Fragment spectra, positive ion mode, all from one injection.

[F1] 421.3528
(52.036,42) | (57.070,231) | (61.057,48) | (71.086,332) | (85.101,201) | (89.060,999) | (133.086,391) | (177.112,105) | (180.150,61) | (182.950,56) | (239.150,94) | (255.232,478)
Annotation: Tentatively 2-[2-[2-[2-(2-tridecoxyethoxy)ethoxy]ethoxy]ethoxy]ethanol, CCCCCCCCCCCCCOCCOCCOCCOCCOCCO or a related isomer (C23H48O6, [M+H]+). Estimated probability 0.52. It comes off at 6.2 min.
Assigned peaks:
  m/z 57.070 C4H9+
  m/z 71.086 C5H11+
  m/z 85.101 C6H13+
  m/z 239.150 C10H23O6+
Structure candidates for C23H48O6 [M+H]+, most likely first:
  2-[2-[2-[2-(2-tridecoxyethoxy)ethoxy]ethoxy]ethoxy]ethanol, CCCCCCCCCCCCCOCCOCCOCCOCCOCCO, p=0.38
  other, p=0.62

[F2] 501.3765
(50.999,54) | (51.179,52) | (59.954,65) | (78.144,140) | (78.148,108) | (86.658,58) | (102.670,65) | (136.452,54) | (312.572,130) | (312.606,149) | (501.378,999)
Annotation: Ion formula C26H54NaO7+; adduct and structure open. Another ion of the same compound would help confirm this. It comes off at 6.5 min.

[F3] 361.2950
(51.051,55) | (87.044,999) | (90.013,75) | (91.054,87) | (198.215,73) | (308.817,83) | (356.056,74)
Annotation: Best ion formula, uncertain: C20H41O5+. Estimated probability 0.74. It comes off at 6.6 min.
Assigned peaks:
  m/z 87.044 C4H7O2+
  m/z 91.054 C7H7+

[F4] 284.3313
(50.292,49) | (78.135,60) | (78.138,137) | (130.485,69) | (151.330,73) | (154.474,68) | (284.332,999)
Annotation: Best ion formula, uncertain: C19H42N+. This scan alone may not settle the call. It comes off at 7.1 min.

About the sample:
Source: Homo sapiens
Mass spectrometer: Q Exactive
Sample metadata: material: skin swab
Project: Pharm vs Control Skin study
Tags: Skin, Metabolomics, Drugs
